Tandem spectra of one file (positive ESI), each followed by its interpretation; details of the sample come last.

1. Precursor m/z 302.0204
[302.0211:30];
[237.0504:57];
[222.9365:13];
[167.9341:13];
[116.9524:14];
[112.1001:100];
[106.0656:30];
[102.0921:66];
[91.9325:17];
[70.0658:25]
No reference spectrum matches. No formula scored well. Low-mass fragments fit 70.0658 C4H8N+. Observed at 1.5 min.

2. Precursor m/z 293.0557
[243.0183:8] = C6H13O6P2+ (CH6O2 lost);
[215.0680:32];
[197.0576:28] = C6H14O5P+ (CH5O3P lost);
[167.0469:7] = C5H12O4P+;
[165.0313:6] = C5H10O4P+;
[149.0364:10] = C5H10O3P+;
[147.0207:3];
[137.0811:2];
[119.0706:16] = C5H11O3+;
[117.0104:9];
[101.0602:12] = C5H9O2+;
[97.0055:100] = CH6O3P+;
[83.0498:23] = C5H7O+;
[78.9950:4];
[71.0499:21] = C4H7O+
C7H19O8P2+; most likely C7H18O8P2 as [M+H]+. No structure assigned. Likely class: Organic phosphonic acids and derivatives. A better scan would help confirm this. Estimated probability 0.89. Observed at 1.6 min.
Candidates for C7H18O8P2 [M+H]+, with the chance of each: CP(=O)(O)OCC(CO)(CO)COP(C)(=O)O 0.37; other 0.63

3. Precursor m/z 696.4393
[696.4385:19] = C30H66NO16+ (precursor);
[680.4097:5] = C29H62NO16+ (CH4 lost);
[679.4105:23] = C30H63O16+ (NH3 lost);
[283.1773:3];
[177.1125:15] = C8H17O4+ (piece *CCOCCOCCOCCO);
[133.0863:52] = C6H13O3+ (piece *CCOCCOCCO);
[131.0706:5] = C6H11O3+;
[91.9316:8];
[89.0604:100] = C4H9O2+ (piece *CCOCCO);
[87.0448:17] = C4H7O2+
Likely HO-PEG15-OH, OCCOCCOCCOCCOCCOCCOCCOCCOCCOCCOCCOCCOCCOCCOCCO (C30H62O16, [M+NH4]+). Estimated probability 0.87. Observed at 1.6 min.
Candidates for C30H62O16 [M+NH4]+, with the chance of each: HO-PEG15-OH, OCCOCCOCCOCCOCCOCCOCCOCCOCCOCCOCCOCCOCCOCCOCCO 0.87; other 0.13

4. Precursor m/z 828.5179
[828.5201:13] = C36H78NO19+ (precursor);
[812.4826:2];
[811.4855:13];
[221.1393:3];
[177.1126:19] = C8H17O4+;
[175.0969:2];
[133.0863:46] = C6H13O3+;
[131.0707:4];
[91.9328:13];
[89.0604:100] = C4H9O2+;
[87.0447:23] = C4H7O2+
[M+NH4]+ of C36H74O19; best candidate, uncertain: OCCOCCOCCOCCOCCOCCOCCOCCOCCOCCOCCOCCOCCOCCOCCOCCOCCOCCO. Likely class: Organooxygen compounds. Estimated probability 0.69. Observed at 1.6 min.
Candidates for C36H74O19 [M+NH4]+, with the chance of each: OCCOCCOCCOCCOCCOCCOCCOCCOCCOCCOCCOCCOCCOCCOCCOCCOCCOCCO 0.69; other 0.31

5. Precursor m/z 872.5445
[872.5383:20] = C38H82NO20+ (precursor);
[855.5114:10];
[807.5330:3];
[605.9935:3];
[597.4006:3];
[515.0656:3];
[514.5321:3];
[345.3735:3];
[297.1050:3];
[177.1125:17] = C8H17O4+ (piece *CCOCCOCCOCCO);
[159.0446:3];
[133.0865:45] = C6H13O3+ (piece *CCOCCOCCO);
[127.0213:2];
[119.8994:3];
[112.0193:2];
[91.9301:23];
[89.0604:100] = C4H9O2+ (piece *CCOCCO);
[87.0447:17] = C4H7O2+;
[73.9863:3];
[73.9611:2];
[73.0654:2]
Likely OCCOCCOCCOCCOCCOCCOCCOCCOCCOCCOCCOCCOCCOCCOCCOCCOCCOCCOCCO (C38H78O20, [M+NH4]+). Likely class: Organooxygen compounds. Estimated probability 0.70. Observed at 1.6 min.
Candidates for C38H78O20 [M+NH4]+, with the chance of each: OCCOCCOCCOCCOCCOCCOCCOCCOCCOCCOCCOCCOCCOCCOCCOCCOCCOCCOCCO 0.70; other 0.30

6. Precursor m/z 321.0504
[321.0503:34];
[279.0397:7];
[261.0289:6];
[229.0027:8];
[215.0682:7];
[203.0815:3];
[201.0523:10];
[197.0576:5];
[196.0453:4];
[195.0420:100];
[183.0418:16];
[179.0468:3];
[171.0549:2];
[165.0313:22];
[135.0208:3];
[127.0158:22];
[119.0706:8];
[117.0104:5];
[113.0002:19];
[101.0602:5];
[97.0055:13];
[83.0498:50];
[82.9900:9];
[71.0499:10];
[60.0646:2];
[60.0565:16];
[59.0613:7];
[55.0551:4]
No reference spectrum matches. Candidate ion formulas, none certain: C8H19O9P2+ 0.32. Low-mass fragments fit 119.0706 C5H11O3+, 59.0613 C2H7N2+. Observed at 1.7 min.

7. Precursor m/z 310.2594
[268.9951:4];
[255.1236:3];
[246.0822:5];
[237.1125:16];
[228.0726:4];
[227.0678:3];
[209.2567:3];
[209.1178:25];
[184.0454:6];
[183.0422:4];
[153.0551:3];
[131.1070:14] = C7H15O2+;
[129.0204:3];
[128.0194:14];
[127.0159:68];
[104.0794:4];
[103.0760:100] = C5H11O2+;
[101.0967:3];
[91.9323:4];
[87.0448:12] = C4H7O2+;
[84.0533:4];
[83.0864:3];
[83.0499:12] = C5H7O+;
[82.9899:16];
[75.0449:3];
[71.0500:3];
[59.0501:35] = C3H7O+;
[57.0706:9] = C4H9+
C15H36NO5+; most likely C15H32O5 as [M+NH4]+. No structure assigned. Likely class: Organooxygen compounds. A better scan would help confirm this. Estimated probability 0.91. Observed at 1.5 min.
Candidates for C15H32O5 [M+NH4]+, with the chance of each: CCCCOCCOCCOCOCCOCCCC (in silico) 0.17; other 0.83

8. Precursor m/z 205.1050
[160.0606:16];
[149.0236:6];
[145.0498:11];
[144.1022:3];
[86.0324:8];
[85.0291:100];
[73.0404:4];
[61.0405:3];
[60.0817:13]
C5H13N6O3+; most likely C5H12N6O3 as [M+H]+. No structure assigned. A better scan would help confirm this. Estimated probability 0.84. Observed at 1.6 min.
Candidates for C5H12N6O3 [M+H]+, with the chance of each: Dimethylene triurea, NC(=O)NCNC(=O)NCNC(N)=O 0.17; NC(=O)NCN(CNC(N)=O)C(N)=O (in silico) 0.06; other 0.77

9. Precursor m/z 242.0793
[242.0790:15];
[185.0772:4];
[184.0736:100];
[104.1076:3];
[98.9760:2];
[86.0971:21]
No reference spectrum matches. Candidate ion formulas, none certain: C7H17NO6P+ 0.38. Low-mass fragments fit 86.0971 C5H12N+. Observed at 1.6 min.

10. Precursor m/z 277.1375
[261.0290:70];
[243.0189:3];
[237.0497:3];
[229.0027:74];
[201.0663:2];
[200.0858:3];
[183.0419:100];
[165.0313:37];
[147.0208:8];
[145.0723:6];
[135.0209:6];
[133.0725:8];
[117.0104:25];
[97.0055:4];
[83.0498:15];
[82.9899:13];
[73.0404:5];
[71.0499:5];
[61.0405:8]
Best ion formula, uncertain: C7H17N8O4+. A better scan would help confirm this. Much of the strong signal is not assigned to this ion. Observed at 1.6 min.

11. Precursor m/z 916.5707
[916.5627:17] = C40H86NO21+ (precursor);
[900.5389:4] = C39H82NO21+ (CH4 lost);
[899.5306:8];
[821.7592:5];
[354.1017:4];
[177.1127:19] = C8H17O4+ (piece *CCOCCOCCOCCO);
[133.0861:41] = C6H13O3+ (piece *CCOCCOCCO);
[91.9345:7];
[91.9285:12];
[89.0604:100] = C4H9O2+ (piece *CCOCCO);
[87.0446:20] = C4H7O2+;
[73.0291:3]
Likely OCCOCCOCCOCCOCCOCCOCCOCCOCCOCCOCCOCCOCCOCCOCCOCCOCCOCCOCCOCCO (C40H82O21, [M+NH4]+). Estimated probability 0.75. Observed at 1.6 min.
Candidates for C40H82O21 [M+NH4]+, with the chance of each: OCCOCCOCCOCCOCCOCCOCCOCCOCCOCCOCCOCCOCCOCCOCCOCCOCCOCCOCCOCCO 0.75; other 0.25

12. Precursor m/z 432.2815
[432.2816:5] = C18H42NO10+ (precursor);
[416.2582:8];
[415.2543:50] = C18H39O10+ (NH3 lost);
[371.2286:2];
[327.2010:3];
[221.1383:4];
[177.1123:15] = C8H17O4+ (piece *CCOCCOCCOCCO);
[134.0899:2];
[133.0863:49] = C6H13O3+ (piece *CCOCCOCCO);
[90.0636:3];
[89.0604:100] = C4H9O2+ (piece *CCOCCO);
[87.0447:5] = C4H7O2+;
[59.0613:3]
Likely Nonaethylene glycol, OCCOCCOCCOCCOCCOCCOCCOCCOCCO (C18H38O10, [M+NH4]+). Estimated probability 0.87. Observed at 1.6 min.
Candidates for C18H38O10 [M+NH4]+, with the chance of each: Nonaethylene glycol, OCCOCCOCCOCCOCCOCCOCCOCCOCCO 0.87; other 0.13

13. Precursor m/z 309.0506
[309.0504:5] = C7H19O9P2+ (precursor);
[273.0296:4];
[245.0788:15];
[227.0681:13] = C7H16O6P+ (H3O3P lost);
[197.0586:2];
[183.0421:20] = C5H12O5P+;
[153.0312:5] = C4H10O4P+;
[135.0210:7] = C4H8O3P+;
[127.0159:100] = C2H8O4P+;
[117.0107:3];
[103.0761:6] = C5H11O2+;
[101.0605:4];
[83.0499:18] = C5H7O+;
[82.9900:21] = H4O3P+;
[71.0500:9] = C4H7O+;
[59.0500:2]
Best ion formula, uncertain: C7H19O9P2+. Estimated probability 0.58. Observed at 1.5 min.
Candidates for C7H18O9P2 [M+H]+, with the chance of each: COP(=O)(OC)OCC(CO)(CO)COP(O)O (in silico) 0.14; other 0.86

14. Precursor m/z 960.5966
[960.5901:33] = C42H90NO22+ (precursor);
[943.5612:23];
[804.5985:6];
[675.4033:6];
[630.6431:7];
[627.8608:6];
[319.8224:5];
[313.7128:5];
[283.1757:7] = C12H27O7+ (piece *OCCOCCOCCOCCOCCOCCO);
[177.1122:10] = C8H17O4+ (piece *CCOCCOCCOCCO);
[133.0862:60] = C6H13O3+ (piece *CCOCCOCCO);
[96.9972:5];
[95.8783:5];
[91.9305:7];
[89.0604:100] = C4H9O2+ (piece *CCOCCO);
[87.0449:26] = C4H7O2+
Likely OCCOCCOCCOCCOCCOCCOCCOCCOCCOCCOCCOCCOCCOCCOCCOCCOCCOCCOCCOCCOCCO (C42H86O22, [M+NH4]+). Estimated probability 0.74. Observed at 1.6 min.
Candidates for C42H86O22 [M+NH4]+, with the chance of each: OCCOCCOCCOCCOCCOCCOCCOCCOCCOCCOCCOCCOCCOCCOCCOCCOCCOCCOCCOCCOCCO 0.74; other 0.26

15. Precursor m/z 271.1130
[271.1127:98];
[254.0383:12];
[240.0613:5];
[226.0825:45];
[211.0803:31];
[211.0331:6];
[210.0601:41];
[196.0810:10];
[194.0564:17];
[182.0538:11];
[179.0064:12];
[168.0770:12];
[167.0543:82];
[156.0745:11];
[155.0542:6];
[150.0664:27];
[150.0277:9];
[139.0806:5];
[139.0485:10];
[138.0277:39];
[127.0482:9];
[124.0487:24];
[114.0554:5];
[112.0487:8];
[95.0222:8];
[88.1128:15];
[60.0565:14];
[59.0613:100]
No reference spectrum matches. No formula scored well. Precursor loses C2H5NO2 to 196.0810. Low-mass fragments fit 114.0554 C5H8NO2+, 88.1128 C5H14N+, 59.0613 C2H7N2+. Observed at 1.7 min.

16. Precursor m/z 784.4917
[784.4912:12] = C34H74NO18+ (precursor);
[767.4669:13] = C34H71O18+ (NH3 lost);
[177.1121:15] = C8H17O4+ (piece *CCOCCOCCOCCO);
[133.0862:38] = C6H13O3+ (piece *CCOCCOCCO);
[131.0705:3];
[91.9290:8];
[90.0636:3];
[89.0604:100] = C4H9O2+ (piece *CCOCCO);
[87.0448:17] = C4H7O2+
Likely HO-PEG17-OH, OCCOCCOCCOCCOCCOCCOCCOCCOCCOCCOCCOCCOCCOCCOCCOCCOCCO (C34H70O18, [M+NH4]+). Likely class: Organooxygen compounds. Estimated probability 0.86. Observed at 1.6 min.
Candidates for C34H70O18 [M+NH4]+, with the chance of each: HO-PEG17-OH, OCCOCCOCCOCCOCCOCCOCCOCCOCCOCCOCCOCCOCCOCCOCCOCCOCCO 0.86; other 0.14

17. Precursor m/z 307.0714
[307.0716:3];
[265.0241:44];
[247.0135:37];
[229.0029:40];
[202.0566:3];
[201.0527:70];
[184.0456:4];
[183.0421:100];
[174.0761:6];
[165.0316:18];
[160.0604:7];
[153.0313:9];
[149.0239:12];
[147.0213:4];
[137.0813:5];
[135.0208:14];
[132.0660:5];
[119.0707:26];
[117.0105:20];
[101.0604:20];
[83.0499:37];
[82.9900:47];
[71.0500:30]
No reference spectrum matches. No formula scored well. Precursor loses C3H6 to 265.0241. Low-mass fragments fit 132.0660 C5H10NO3+, 119.0707 C5H11O3+. Observed at 1.6 min.

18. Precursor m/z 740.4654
[740.4684:15] = C32H70NO17+ (precursor);
[724.4373:2];
[723.4380:18] = C32H67O17+ (NH3 lost);
[283.1751:2];
[221.1393:2];
[177.1125:19] = C8H17O4+ (piece *CCOCCOCCOCCO);
[175.0968:2];
[133.0863:54] = C6H13O3+ (piece *CCOCCOCCO);
[131.0706:5] = C6H11O3+;
[117.0918:3];
[91.9333:6];
[91.9273:3];
[89.0604:100] = C4H9O2+ (piece *CCOCCO);
[87.0448:21] = C4H7O2+
Likely HO-PEG16-OH, OCCOCCOCCOCCOCCOCCOCCOCCOCCOCCOCCOCCOCCOCCOCCOCCO (C32H66O17, [M+NH4]+). Estimated probability 0.82. Observed at 1.6 min.
Candidates for C32H66O17 [M+NH4]+, with the chance of each: HO-PEG16-OH, OCCOCCOCCOCCOCCOCCOCCOCCOCCOCCOCCOCCOCCOCCOCCOCCO 0.82; other 0.18

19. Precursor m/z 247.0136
[247.0134:18] = C5H13O7P2+ (precursor);
[229.0029:58] = C5H11O6P2+ (H2O lost);
[184.0457:5];
[183.0421:100];
[165.0314:38] = C5H10O4P+ (H3O3P lost);
[147.0209:11] = C5H8O3P+ (H5O4P lost);
[135.0209:6] = C4H8O3P+;
[124.0873:4];
[117.0105:33];
[102.9708:2];
[84.9605:13];
[83.0499:21] = C5H7O+;
[82.9900:23] = H4O3P+;
[71.0500:8] = C4H7O+;
[55.0551:2]
C5H13O7P2+; most likely C5H12O7P2 as [M+H]+. No structure assigned. Estimated probability 0.90. Observed at 1.5 min.

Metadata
Source: Homo sapiens
Instrument: Q-Exactive
Preparation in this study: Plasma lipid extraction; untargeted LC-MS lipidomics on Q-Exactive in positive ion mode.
Clinical group: early-stage lung cancer
Method: positive mode LC-MS, Q-Exactive
Material: plasma
Project: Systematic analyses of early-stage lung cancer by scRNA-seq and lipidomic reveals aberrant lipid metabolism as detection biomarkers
